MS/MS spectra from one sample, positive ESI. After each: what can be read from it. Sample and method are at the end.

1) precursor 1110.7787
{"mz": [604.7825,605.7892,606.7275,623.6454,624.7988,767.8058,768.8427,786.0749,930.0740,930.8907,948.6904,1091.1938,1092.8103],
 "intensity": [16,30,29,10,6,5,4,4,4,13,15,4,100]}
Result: Ion formula probably C58H110NO18+. The selected precursor is its M+2 isotope peak. Retention 59.0 min.

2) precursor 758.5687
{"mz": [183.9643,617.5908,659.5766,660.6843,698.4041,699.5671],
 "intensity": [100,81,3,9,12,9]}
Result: Ion formula probably C42H81NO8P+. Estimated probability 0.60. Retention 59.0 min.
Assigned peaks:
183.9643 = C2H3NO7P+
617.5908 = C41H77O3+
699.5671 = C41H80O6P+

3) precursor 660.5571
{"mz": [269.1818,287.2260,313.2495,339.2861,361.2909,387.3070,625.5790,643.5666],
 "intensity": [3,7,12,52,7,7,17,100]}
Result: Ion formula probably C41H74NO5+. Much of the strong signal is not assigned to this ion. Retention 59.2 min.

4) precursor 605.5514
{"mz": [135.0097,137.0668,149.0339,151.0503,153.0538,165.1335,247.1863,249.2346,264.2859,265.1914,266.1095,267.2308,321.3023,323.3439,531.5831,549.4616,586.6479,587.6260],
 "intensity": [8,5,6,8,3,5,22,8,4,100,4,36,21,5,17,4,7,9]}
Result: Ion formula probably C39H73O4+. A better scan would help confirm this. Retention 59.4 min.

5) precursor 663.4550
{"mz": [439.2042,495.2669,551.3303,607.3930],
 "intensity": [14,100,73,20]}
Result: Likely Tris(2,4-di-tert-butylphenyl)phosphate, CC(C)(C)c1ccc(OP(=O)(Oc2ccc(C(C)(C)C)cc2C(C)(C)C)Oc2ccc(C(C)(C)C)cc2C(C)(C)C)c(C(C)(C)C)c1 (C42H63O4P, [M+H]+). Estimated probability 0.80. Retention 59.6 min.
Possible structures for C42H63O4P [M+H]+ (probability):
Tris(2,4-di-tert-butylphenyl)phosphate, CC(C)(C)c1ccc(OP(=O)(Oc2ccc(C(C)(C)C)cc2C(C)(C)C)Oc2ccc(C(C)(C)C)cc2C(C)(C)C)c(C(C)(C)C)c1 0.80
tris(3,5-ditert-butylphenyl) phosphate, CC(C)(C)c1cc(OP(=O)(Oc2cc(C(C)(C)C)cc(C(C)(C)C)c2)Oc2cc(C(C)(C)C)cc(C(C)(C)C)c2)cc(C(C)(C)C)c1 0.04
none of these 0.16
Assigned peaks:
439.2042 = C26H32O4P+
495.2669 = C30H40O4P+
551.3303 = C34H48O4P+
607.3930 = C38H56O4P+

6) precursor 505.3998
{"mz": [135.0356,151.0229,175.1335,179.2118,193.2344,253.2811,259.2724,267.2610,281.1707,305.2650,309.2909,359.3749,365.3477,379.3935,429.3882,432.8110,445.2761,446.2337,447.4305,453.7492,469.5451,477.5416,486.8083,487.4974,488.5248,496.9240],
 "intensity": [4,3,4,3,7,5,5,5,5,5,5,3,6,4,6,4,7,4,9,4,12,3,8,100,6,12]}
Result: Ion formula probably C30H53N2O4+. A better scan would help confirm this. Much of the strong signal is not assigned to this ion. Retention 59.9 min.

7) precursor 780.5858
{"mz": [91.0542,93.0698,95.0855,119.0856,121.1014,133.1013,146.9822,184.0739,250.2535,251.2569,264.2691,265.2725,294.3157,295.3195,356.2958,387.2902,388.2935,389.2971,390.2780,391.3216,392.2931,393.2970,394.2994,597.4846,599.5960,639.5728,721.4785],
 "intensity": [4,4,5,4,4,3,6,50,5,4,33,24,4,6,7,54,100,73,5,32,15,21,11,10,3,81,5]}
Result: Ion formula probably C45H81NO7P+. The selected precursor is its M+2 isotope peak. Estimated probability 0.72. Retention 60.0 min.

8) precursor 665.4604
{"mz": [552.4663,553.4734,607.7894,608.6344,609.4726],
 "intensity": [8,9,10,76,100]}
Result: Ion formula probably C42H64O4P+. The selected precursor is its M+2 isotope peak. Retention 60.1 min.

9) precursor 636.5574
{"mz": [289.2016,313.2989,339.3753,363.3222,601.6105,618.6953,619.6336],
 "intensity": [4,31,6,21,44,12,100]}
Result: Ion formula probably C39H74NO5+. Much of the strong signal is not assigned to this ion. Retention 60.1 min.

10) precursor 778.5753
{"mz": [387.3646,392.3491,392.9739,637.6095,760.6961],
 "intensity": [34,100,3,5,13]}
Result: The ion is C45H81NO7P+. A better scan would help confirm this. Retention 60.1 min.

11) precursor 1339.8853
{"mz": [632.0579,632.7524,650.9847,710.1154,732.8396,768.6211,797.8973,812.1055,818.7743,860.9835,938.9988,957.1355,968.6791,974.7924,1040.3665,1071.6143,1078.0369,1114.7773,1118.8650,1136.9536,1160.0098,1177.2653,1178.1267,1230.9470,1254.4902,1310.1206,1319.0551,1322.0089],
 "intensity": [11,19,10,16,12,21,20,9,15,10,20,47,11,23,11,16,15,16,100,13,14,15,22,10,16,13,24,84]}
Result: Ion formula probably C68H127N2O23+. Another ion of the same compound would help confirm this. Much of the strong signal is not assigned to this ion. Retention 60.5 min.

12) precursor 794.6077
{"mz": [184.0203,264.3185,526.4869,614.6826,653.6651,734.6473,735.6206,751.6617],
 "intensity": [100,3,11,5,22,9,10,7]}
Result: Ion formula probably C46H85NO7P+. A better scan would help confirm this. Much of the strong signal is not assigned to this ion. Retention 60.7 min.

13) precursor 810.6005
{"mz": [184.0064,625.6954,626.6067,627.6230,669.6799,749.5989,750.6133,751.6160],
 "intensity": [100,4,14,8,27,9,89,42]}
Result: Ion formula probably C46H85NO8P+. A better scan would help confirm this. Retention 60.8 min.

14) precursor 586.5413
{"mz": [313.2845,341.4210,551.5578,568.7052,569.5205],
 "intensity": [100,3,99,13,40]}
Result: Ion formula probably C35H72NO5+. Much of the strong signal is not assigned to this ion. Retention 61.0 min.

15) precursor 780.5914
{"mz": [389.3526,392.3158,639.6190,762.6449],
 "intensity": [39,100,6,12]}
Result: Ion formula probably C45H83NO7P+. Estimated probability 0.64. Retention 61.1 min.
Assigned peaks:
392.3158 = C24H42NO3+

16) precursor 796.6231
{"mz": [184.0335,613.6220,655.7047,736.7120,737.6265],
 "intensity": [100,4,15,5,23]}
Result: Ion formula probably C46H87NO7P+. A better scan would help confirm this. Much of the strong signal is not assigned to this ion. Retention 61.1 min.

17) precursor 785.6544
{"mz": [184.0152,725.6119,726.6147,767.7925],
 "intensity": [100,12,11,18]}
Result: Likely the lipid SM 40:2;O2 (C45H89N2O6P, [M+H]+). Estimated probability 0.85. Retention 61.1 min.
Assigned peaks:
184.0152 = C7H7NO3P+
726.6147 = C43H85NO5P+

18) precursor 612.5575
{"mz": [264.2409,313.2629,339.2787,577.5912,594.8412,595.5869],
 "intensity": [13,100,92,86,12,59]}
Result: Ion formula probably C37H74NO5+. Estimated probability 0.61. Retention 61.1 min.

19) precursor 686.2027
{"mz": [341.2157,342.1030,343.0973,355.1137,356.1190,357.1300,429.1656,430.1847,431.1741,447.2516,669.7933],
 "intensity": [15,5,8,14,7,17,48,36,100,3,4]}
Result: Likely siloxane background ion. A better scan would help confirm this. Estimated probability 0.93. Retention 61.2 min.

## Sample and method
Sample origin: Homo sapiens
Mass spectrometer: LTQ Orbitrap Velos
Preparation in this study: MPLEx chloroform/methanol extraction of cells; lipid (organic) phase dried and analysed by LC-MS/MS on an LTQ Orbitrap Velos, HSS T3 column, positive mode.
Sample metadata: material: primary lung fibroblasts; time: 12 h; method: lipidomics LC-MS/MS, positive mode, HSS T3, LTQ Orbitrap Velos; treatment: mock infection (no virus)
Dataset: Primary human fibroblasts lipidome response to an icMERS coronavirus
